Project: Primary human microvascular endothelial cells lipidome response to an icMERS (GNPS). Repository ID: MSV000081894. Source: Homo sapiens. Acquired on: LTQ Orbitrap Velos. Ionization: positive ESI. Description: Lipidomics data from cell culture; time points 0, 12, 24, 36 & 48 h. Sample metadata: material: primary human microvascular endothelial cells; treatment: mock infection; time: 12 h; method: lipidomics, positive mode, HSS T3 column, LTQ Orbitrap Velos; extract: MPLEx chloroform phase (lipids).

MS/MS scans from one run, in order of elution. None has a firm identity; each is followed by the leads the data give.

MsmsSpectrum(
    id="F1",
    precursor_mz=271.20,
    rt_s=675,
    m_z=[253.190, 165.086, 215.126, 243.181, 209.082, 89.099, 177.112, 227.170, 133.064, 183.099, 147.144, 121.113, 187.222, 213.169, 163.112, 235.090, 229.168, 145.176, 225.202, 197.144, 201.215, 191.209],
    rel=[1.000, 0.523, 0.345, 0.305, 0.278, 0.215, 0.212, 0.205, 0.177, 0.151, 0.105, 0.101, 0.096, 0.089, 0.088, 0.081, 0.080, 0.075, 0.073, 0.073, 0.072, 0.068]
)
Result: No formula scored well. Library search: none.

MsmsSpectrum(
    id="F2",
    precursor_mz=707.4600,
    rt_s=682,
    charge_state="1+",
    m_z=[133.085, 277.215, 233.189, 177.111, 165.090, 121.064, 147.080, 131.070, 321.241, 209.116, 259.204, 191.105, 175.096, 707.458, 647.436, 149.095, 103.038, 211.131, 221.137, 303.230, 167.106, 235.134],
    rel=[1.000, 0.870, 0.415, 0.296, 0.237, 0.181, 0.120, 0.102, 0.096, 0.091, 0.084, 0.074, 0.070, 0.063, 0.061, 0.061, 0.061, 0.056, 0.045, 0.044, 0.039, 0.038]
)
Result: By mass alone: 133.085 C6H13O3+, 131.070 C6H11O3+, 103.038 C4H7O3+. Possible markers: 133.085 (polyethylene glycol unit). No formula scored well. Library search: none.

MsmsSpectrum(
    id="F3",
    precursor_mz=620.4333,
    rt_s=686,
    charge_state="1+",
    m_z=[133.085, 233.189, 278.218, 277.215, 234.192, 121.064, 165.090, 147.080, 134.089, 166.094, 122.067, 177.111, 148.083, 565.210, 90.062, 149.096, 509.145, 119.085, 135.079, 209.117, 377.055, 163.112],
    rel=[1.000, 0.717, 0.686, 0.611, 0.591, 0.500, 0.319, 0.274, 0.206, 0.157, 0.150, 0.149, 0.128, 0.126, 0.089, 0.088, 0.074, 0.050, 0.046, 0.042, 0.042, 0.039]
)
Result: By mass alone: 149.096 C10H13O+, 133.085 C6H13O3+, 121.064 C8H9O+, 119.085 C9H11+. Possible markers: 133.085 (polyethylene glycol unit). No formula scored well. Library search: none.

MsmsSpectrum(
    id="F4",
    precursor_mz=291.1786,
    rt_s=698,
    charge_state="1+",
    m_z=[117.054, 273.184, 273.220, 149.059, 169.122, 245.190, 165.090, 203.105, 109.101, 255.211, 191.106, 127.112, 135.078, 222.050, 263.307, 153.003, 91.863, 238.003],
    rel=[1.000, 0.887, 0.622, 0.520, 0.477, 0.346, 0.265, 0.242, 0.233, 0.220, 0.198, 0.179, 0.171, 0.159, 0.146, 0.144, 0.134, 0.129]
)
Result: By mass alone: 169.122 C10H17O2+, 127.112 C8H15O+, 117.054 C5H9O3+, 109.101 C8H13+. No formula scored well. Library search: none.

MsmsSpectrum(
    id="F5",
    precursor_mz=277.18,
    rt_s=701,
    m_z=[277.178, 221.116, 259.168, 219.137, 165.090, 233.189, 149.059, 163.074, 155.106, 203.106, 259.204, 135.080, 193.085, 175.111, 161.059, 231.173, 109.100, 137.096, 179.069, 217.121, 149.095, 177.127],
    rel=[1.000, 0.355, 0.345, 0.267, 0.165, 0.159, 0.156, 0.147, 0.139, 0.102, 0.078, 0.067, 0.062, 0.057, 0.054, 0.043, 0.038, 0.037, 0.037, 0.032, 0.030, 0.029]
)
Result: By mass alone: 155.106 C9H15O2+, 137.096 C9H13O+, 135.080 C9H11O+, 109.100 C8H13+. No formula scored well. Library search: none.

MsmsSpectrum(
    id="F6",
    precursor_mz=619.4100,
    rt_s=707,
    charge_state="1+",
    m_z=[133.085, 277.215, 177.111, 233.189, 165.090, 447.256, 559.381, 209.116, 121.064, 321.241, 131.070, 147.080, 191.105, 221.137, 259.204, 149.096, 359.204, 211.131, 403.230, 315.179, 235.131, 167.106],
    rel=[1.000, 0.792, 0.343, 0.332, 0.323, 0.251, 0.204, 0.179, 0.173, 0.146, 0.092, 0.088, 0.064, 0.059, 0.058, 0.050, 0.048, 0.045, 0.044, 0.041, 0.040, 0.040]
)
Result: By mass alone: 133.085 C6H13O3+, 131.070 C6H11O3+. Possible markers: 133.085 (polyethylene glycol unit). No formula scored well. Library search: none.

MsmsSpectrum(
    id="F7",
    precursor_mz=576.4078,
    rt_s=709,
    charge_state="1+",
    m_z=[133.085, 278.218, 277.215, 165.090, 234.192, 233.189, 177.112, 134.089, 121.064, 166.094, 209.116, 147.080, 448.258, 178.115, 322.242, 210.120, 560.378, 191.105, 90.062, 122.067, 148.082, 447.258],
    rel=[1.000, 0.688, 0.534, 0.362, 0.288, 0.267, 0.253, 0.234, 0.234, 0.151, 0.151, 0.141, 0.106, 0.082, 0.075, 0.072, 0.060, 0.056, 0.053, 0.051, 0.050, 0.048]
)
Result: By mass alone: 133.085 C6H13O3+, 121.064 C8H9O+. Possible markers: 133.085 (polyethylene glycol unit). No formula scored well. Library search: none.

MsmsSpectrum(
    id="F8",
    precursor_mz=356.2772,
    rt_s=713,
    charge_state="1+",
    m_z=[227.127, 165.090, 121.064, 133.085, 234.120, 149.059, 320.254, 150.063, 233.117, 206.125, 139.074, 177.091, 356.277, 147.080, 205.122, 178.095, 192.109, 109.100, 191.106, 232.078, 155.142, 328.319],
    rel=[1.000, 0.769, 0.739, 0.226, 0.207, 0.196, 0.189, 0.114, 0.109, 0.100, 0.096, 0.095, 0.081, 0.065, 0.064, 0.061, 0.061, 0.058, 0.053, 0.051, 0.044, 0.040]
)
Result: By mass alone: 133.085 C6H13O3+, 121.064 C8H9O+, 109.100 C8H13+. Possible markers: 133.085 (polyethylene glycol unit). No formula scored well. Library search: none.

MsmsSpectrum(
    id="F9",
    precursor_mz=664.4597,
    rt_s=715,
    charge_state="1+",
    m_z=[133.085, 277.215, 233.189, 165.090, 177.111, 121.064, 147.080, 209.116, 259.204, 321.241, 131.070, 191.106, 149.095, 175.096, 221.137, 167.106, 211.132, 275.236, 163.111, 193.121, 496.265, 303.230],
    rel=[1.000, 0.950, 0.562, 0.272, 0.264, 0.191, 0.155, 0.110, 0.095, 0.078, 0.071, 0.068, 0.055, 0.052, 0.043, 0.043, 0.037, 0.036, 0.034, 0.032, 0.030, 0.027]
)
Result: By mass alone: 149.095 C10H13O+, 133.085 C6H13O3+, 131.070 C6H11O3+, 121.064 C8H9O+. Possible markers: 133.085 (polyethylene glycol unit). No formula scored well. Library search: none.

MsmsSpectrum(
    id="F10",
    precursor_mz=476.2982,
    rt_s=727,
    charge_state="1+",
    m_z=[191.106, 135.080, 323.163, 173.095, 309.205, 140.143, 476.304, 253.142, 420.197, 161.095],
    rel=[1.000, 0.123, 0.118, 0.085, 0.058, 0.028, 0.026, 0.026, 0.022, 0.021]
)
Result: By mass alone: 135.080 C9H11O+. No formula scored well. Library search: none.

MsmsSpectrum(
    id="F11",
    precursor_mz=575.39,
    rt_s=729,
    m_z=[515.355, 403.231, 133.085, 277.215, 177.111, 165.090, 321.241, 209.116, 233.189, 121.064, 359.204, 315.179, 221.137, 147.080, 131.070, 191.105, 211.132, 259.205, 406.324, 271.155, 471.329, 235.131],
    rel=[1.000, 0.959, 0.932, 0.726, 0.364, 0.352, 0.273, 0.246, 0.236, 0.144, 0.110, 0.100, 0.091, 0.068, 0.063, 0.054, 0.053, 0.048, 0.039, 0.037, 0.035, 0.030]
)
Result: By mass alone: 133.085 C6H13O3+, 131.070 C6H11O3+, 121.064 C8H9O+. Possible markers: 133.085 (polyethylene glycol unit). No formula scored well. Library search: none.

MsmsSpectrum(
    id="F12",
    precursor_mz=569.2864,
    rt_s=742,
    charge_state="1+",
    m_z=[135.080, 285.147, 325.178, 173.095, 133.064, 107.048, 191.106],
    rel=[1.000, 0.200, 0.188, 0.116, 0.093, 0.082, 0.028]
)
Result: By mass alone: 135.080 C9H11O+. No formula scored well. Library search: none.

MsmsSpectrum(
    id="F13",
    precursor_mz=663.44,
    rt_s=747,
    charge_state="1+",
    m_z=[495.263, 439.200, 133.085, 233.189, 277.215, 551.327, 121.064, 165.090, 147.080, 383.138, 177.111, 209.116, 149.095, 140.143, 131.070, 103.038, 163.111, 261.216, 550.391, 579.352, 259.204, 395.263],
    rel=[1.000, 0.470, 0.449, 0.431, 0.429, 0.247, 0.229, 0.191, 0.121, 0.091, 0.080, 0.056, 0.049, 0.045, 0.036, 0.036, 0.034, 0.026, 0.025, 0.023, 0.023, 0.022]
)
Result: By mass alone: 133.085 C6H13O3+, 121.064 C8H9O+. Possible markers: 133.085 (polyethylene glycol unit). No formula scored well. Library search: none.

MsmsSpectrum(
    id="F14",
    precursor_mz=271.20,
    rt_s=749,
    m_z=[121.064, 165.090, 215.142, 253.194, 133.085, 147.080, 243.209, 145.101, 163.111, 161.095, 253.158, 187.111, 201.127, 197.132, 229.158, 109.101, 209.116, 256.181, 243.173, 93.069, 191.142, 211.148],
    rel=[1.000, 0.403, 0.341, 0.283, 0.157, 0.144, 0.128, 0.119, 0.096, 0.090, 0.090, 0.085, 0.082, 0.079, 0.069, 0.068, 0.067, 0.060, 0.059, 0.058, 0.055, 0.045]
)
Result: By mass alone: 133.085 C6H13O3+, 109.101 C8H13+, 93.069 C7H9+. Possible markers: 133.085 (polyethylene glycol unit). No formula scored well. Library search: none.

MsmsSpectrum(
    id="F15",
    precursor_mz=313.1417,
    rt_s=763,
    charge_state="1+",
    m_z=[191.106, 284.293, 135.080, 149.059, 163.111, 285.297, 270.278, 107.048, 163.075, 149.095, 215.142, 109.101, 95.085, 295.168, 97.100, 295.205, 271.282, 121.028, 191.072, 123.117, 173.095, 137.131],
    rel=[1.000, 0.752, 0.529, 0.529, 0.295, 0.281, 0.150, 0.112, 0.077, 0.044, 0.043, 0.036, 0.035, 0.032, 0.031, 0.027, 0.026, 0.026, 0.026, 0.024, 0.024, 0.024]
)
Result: By mass alone: 163.111 C11H15O+, 135.080 C9H11O+. No formula scored well. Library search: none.
